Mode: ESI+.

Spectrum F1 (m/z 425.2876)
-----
425.2873 : 100 C22H42NaO6+ precursor,
215.0882 : 64 C8H16NaO5+,
217.1037 : 11 C8H18NaO5+,
171.0624 : 7 C6H12NaO4+,
216.0908 : 5,
173.0769 : 2,
365.2643 : 2
-----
Ion C22H42NaO6+, likely [M+Na]+ of C22H42O6; structure open. Retention time: 5.9 min.

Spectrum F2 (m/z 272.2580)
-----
254.2473 : 100 C16H32NO+ loss of H2O,
100.0756 : 15 C5H10NO+,
272.2581 : 14 C16H34NO2+ precursor,
255.2512 : 12,
256.2603 : 6,
118.0851 : 5,
86.0593 : 5 C4H8NO+,
102.0876 : 3
-----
Ion C16H34NO2+, likely [M+H]+ of C16H33NO2; structure open. Retention time: 5.4 min.
Structure candidates for C16H33NO2 [M+H]+, most likely first: CCCCCCCCCCCCN1CCOC(O)C1 (in silico) (0.11); something else (0.89)

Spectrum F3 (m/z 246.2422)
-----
246.2418 : 100 C14H32NO2+ precursor,
228.2325 : 25 C14H30NO+ loss of H2O,
88.0748 : 17,
106.0848 : 13,
202.2153 : 8,
102.0910 : 6,
184.2059 : 4 C12H26N+ loss of C2H6O2,
70.0632 : 3,
244.2054 : 2,
158.9301 : 2,
149.0477 : 1,
107.0892 : 1
-----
Composition C14H32NO2+; not identified further. A better scan would help confirm this. Retention time: 4.6 min.

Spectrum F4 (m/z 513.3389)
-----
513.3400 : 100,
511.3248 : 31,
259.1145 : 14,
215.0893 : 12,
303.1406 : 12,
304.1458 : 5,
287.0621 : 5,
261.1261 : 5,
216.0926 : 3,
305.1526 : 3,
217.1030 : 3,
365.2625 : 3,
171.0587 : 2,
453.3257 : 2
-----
Best ion formula, uncertain: C26H50NaO8+. Retention time: 6.0 min.

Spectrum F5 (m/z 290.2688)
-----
242.2473 : 100 C15H32NO+ loss of CH4O2,
290.2685 : 51 C16H36NO3+ precursor,
88.0742 : 28,
288.2886 : 12,
118.0857 : 11 C5H12NO2+,
243.2528 : 11,
106.0856 : 4,
272.2572 : 4,
273.2603 : 3,
122.0771 : 2
-----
Best ion formula, uncertain: C16H36NO3+. Retention time: 5.3 min.
Structure candidates for C16H36NO3 [M]+, most likely first: dodecyl-hydroxy-bis(2-hydroxyethyl)azanium, CCCCCCCCCCCC[N+](O)(CCO)CCO (0.43); something else (0.57)

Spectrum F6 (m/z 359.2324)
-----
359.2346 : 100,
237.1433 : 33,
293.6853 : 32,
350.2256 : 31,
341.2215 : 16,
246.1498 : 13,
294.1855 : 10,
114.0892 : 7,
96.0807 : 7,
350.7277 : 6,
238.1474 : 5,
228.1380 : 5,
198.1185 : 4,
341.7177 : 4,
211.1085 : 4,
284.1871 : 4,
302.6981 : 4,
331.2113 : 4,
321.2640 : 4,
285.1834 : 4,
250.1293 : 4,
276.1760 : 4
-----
Precursor loses H2O to 341.2215. No confident formula. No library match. Retention time: 3.8 min.

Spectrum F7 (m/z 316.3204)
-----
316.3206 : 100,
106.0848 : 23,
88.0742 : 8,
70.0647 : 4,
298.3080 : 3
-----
Composition C19H42NO2+; not identified further. A better scan would help confirm this. Retention time: 6.1 min.

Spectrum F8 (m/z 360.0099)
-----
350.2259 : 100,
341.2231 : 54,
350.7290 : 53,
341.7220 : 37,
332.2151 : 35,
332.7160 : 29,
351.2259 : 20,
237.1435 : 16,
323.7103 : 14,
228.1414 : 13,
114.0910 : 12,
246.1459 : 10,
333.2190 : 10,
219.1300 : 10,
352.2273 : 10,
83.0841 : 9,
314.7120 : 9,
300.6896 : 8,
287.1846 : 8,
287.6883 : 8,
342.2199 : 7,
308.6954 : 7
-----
No confident formula. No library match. Retention time: 3.9 min.

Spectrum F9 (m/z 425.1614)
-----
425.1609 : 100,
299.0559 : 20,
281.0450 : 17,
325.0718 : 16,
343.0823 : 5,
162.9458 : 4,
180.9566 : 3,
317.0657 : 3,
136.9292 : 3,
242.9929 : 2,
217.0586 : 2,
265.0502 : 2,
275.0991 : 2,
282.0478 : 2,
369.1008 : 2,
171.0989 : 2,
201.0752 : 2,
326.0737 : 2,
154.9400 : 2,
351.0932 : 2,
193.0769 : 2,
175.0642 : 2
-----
Likely metal adduct ion. Retention time: 4.5 min.

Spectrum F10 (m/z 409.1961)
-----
185.1139 : 100 C8H18NaO3+,
409.1956 : 79 C16H35NaO8P+ precursor,
265.0805 : 75 C8H19NaO6P+,
146.9806 : 18,
247.0693 : 16 C8H17NaO5P+,
191.0072 : 13 C4H9NaO5P+,
321.1431 : 10 C12H27NaO6P+ loss of C4H8O2,
186.1176 : 9,
266.0832 : 8,
291.0967 : 3,
248.0731 : 2
-----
[M+Na]+ of C16H35O8P; best candidate, uncertain: bis[2-(2-butoxyethoxy)ethyl] hydrogen phosphate, CCCCOCCOCCOP(=O)(O)OCCOCCOCCCC. Class: Organic phosphoric acids and derivatives. Retention time: 4.5 min.
Structure candidates for C16H35O8P [M+Na]+, most likely first: bis[2-(2-butoxyethoxy)ethyl] hydrogen phosphate, CCCCOCCOCCOP(=O)(O)OCCOCCOCCCC (0.69); something else (0.31)

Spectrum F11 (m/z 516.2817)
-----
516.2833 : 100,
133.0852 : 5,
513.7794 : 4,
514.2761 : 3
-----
Best ion formula, uncertain: C22H46NO10S+. A better scan would help confirm this. Retention time: 4.0 min.

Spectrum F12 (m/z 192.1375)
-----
119.0488 : 100 C8H7O+ loss of C4H11N,
91.0533 : 87 C7H7+,
135.0434 : 33,
107.0485 : 22 C7H7O+ loss of C5H11N,
109.0636 : 19,
192.1384 : 9 C12H18NO+ precursor,
120.0508 : 9,
118.0635 : 7,
92.0562 : 4
-----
Best ion formula, uncertain: C12H18NO+. A better scan would help confirm this. Retention time: 4.8 min.

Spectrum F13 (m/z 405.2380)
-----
217.0591 : 100 C7H15NaO4P+,
171.0983 : 67 C7H16NaO3+,
275.1031 : 31,
293.1132 : 19 C10H23NaO6P+,
405.2385 : 13 C18H39NaO6P+ precursor,
172.0995 : 12,
235.0715 : 11,
347.1946 : 8 C15H33NaO5P+ loss of C3H6O,
218.0633 : 7,
144.9993 : 6
-----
Ion C18H39NaO6P+, likely [M+Na]+ of C18H39O6P; structure open. Retention time: 6.3 min.

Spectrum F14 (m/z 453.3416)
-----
114.0906 : 100 C6H12NO+,
209.1640 : 30 C12H21N2O+,
228.1581 : 23,
341.2423 : 18 C18H33N2O4+,
227.1738 : 16,
453.3445 : 16 C24H45N4O4+ precursor,
226.1902 : 15 C12H24N3O+,
339.2725 : 14,
322.2459 : 13,
96.0791 : 11,
115.0934 : 11,
340.2581 : 10 C18H34N3O3+,
444.3368 : 10,
444.8427 : 9,
435.3274 : 9,
436.3225 : 9,
210.1481 : 8 C12H20NO2+,
290.2112 : 7 C18H28NO2+,
229.1645 : 6,
323.2553 : 6,
437.3210 : 6,
358.2620 : 5
-----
Tentatively O=C1CCCCCNC(=O)CCCCCNC(=O)CCCCCNC(=O)CCCCCN1 or a related isomer (C24H44N4O4, [M+H]+). Class: Lactams. Retention time: 4.1 min.
Structure candidates for C24H44N4O4 [M+H]+, most likely first: O=C1CCCCCNC(=O)CCCCCNC(=O)CCCCCNC(=O)CCCCCN1 (0.43); something else (0.57)

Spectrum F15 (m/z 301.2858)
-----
240.2310 : 100 C15H30NO+ loss of C2H7NO,
183.1750 : 17 C12H23O+,
271.0854 : 12,
241.2341 : 8,
109.0993 : 8,
217.0474 : 7,
253.0721 : 7,
235.0654 : 5
-----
[M+H]+ of C17H36N2O2; probably lauramidopropyl dimethylamine oxide, CCCCCCCCCCCC(=O)NCCC[N+](C)(C)[O-] or a near isomer. Class: Fatty Acyls. Retention time: 5.3 min.
Structure candidates for C17H36N2O2 [M+H]+, most likely first: lauramidopropyl dimethylamine oxide, CCCCCCCCCCCC(=O)NCCC[N+](C)(C)[O-] (0.74); something else (0.26)

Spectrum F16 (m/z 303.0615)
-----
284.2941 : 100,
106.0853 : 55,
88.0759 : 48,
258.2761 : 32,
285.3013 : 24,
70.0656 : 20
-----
No confident formula. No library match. Retention time: 5.9 min.

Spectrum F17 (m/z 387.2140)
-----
89.0590 : 100 C4H9O2+,
145.1215 : 37 C8H17O2+ (*CCOCCOCCCC),
101.0952 : 20 C6H13O+ (*CCOCCCC),
243.0982 : 19 C8H20O6P+ (*OP(=O)(O)OCCOCCOCCCC),
187.0352 : 17,
98.9827 : 14,
124.9987 : 14 C2H6O4P+,
90.0630 : 6,
169.0242 : 5,
146.1245 : 3,
73.0653 : 2
-----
Likely bis[2-(2-butoxyethoxy)ethyl] hydrogen phosphate, CCCCOCCOCCOP(=O)(O)OCCOCCOCCCC (C16H35O8P, [M+H]+). Class: Organic phosphoric acids and derivatives. Retention time: 4.5 min.
Structure candidates for C16H35O8P [M+H]+, most likely first: bis[2-(2-butoxyethoxy)ethyl] hydrogen phosphate, CCCCOCCOCCOP(=O)(O)OCCOCCOCCCC (0.70); something else (0.30)

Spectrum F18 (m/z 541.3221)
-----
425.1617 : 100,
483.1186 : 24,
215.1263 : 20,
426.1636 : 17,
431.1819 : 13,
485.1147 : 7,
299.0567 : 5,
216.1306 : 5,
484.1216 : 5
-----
Composition C25H49O12+; not identified further. A better scan would help confirm this. Some main peaks are unassigned, so the spectrum may be mixed. Retention time: 4.4 min.

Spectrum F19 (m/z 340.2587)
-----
114.0903 : 100 C6H12NO+,
209.1639 : 25 C12H21N2O+,
228.1590 : 12 C12H22NO3+,
96.0800 : 11 C6H10N+,
322.2479 : 10 C18H32N3O2+ loss of H2O,
227.1750 : 9 C12H23N2O2+,
226.1909 : 8 C12H24N3O+,
115.0937 : 7,
113.1065 : 6 C6H13N2+,
210.1667 : 4,
340.2607 : 4 C18H34N3O3+ precursor,
323.2359 : 2
-----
Ion C18H34N3O3+, likely [M+H]+ of C18H33N3O3; structure open. Retention time: 3.8 min.
Structure candidates for C18H33N3O3 [M+H]+, most likely first: O=C1CCCCCNC(=O)CCCCCNC(=O)CCCCCN1 (0.25); something else (0.75)

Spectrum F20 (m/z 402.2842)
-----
286.2000 : 100 C15H28NO4+,
287.2040 : 17,
172.1317 : 14,
230.1377 : 12 C11H20NO4+,
402.2835 : 7 C21H40NO6+ precursor,
174.0750 : 7 C7H12NO4+,
158.1192 : 6,
102.0545 : 3,
73.0282 : 2
-----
[M+H]+ of C21H39NO6; best candidate, uncertain: butyl 3-[bis(3-butoxy-3-oxopropyl)amino]propanoate, CCCCOC(=O)CCN(CCC(=O)OCCCC)CCC(=O)OCCCC. Retention time: 5.7 min.
Structure candidates for C21H39NO6 [M+H]+, most likely first: butyl 3-[bis(3-butoxy-3-oxopropyl)amino]propanoate, CCCCOC(=O)CCN(CCC(=O)OCCCC)CCC(=O)OCCCC (0.54); CC(C)COC(=O)CCN(CCC(=O)OCC(C)C)CCC(=O)OCC(C)C (0.09); something else (0.37)

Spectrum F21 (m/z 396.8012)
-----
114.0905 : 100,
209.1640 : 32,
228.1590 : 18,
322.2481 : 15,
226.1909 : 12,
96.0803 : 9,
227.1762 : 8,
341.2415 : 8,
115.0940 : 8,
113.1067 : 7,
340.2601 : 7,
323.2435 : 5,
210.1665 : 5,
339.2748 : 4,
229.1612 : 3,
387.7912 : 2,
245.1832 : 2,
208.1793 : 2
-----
No confident formula. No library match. Retention time: 4.0 min.

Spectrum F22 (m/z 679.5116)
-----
679.5113 : 100 C36H67N6O6+ precursor,
661.5012 : 32 C36H65N6O5+ loss of H2O,
662.5059 : 13,
322.2491 : 9 C18H32N3O2+,
548.4169 : 9 C30H54N5O4+,
209.1638 : 9 C12H21N2O+,
435.3338 : 7,
228.1583 : 5 C12H22NO3+,
341.2441 : 5,
566.4286 : 5,
549.4202 : 4,
114.0905 : 3 C6H12NO+,
452.3597 : 3 C24H46N5O3+,
436.3332 : 3,
663.5050 : 3,
453.3465 : 2,
454.3303 : 2,
339.2748 : 2 C18H35N4O2+,
226.1911 : 2 C12H24N3O+,
342.2467 : 2,
567.4307 : 2,
227.1770 : 1
-----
[M+H]+ of C36H66N6O6; best candidate, uncertain: O=C1CCCCCNC(=O)CCCCCNC(=O)CCCCCNC(=O)CCCCCNC(=O)CCCCCNC(=O)CCCCCN1. Retention time: 3.8 min.
Structure candidates for C36H66N6O6 [M+H]+, most likely first: O=C1CCCCCNC(=O)CCCCCNC(=O)CCCCCNC(=O)CCCCCNC(=O)CCCCCNC(=O)CCCCCN1 (0.59); something else (0.41)

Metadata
Source given for the study: Marine Sediment
Instrument: impact
Extract: 50% methanol
Material: marine reef sediment
Method: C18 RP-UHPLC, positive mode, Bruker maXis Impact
Title: SEED Sediment Samples Dec 2018
Repository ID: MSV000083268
